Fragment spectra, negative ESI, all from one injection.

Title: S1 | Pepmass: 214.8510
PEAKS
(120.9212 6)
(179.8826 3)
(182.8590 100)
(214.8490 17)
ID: Reads as inorganic or metal-containing ion. A better scan would help confirm this. Estimated probability 0.78. The spectrum may be mixed. It comes off at 33.9 min. Energy setting: 21.5.

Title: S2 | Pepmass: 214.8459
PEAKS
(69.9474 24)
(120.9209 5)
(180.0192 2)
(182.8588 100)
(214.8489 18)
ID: Reads as inorganic or metal-containing ion. Estimated probability 0.80. The spectrum may be mixed. It comes off at 33.9 min. Energy setting: 21.5.

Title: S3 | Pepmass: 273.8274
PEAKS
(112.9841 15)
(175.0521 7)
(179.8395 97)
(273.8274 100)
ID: Reads as inorganic or metal-containing ion. A better scan would help confirm this. Estimated probability 0.78. It comes off at 33.9 min. Energy setting: 21.5.

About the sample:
Organism: Solanum lycopersicum
MS platform: Thermo Q Exactive Plus Orbitrap
Strain: Moneymaker
Method: C30 reversed phase, negative mode
Extract: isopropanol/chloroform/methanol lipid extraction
Material: roots
Treatment: control (no waterlogging)
Dataset: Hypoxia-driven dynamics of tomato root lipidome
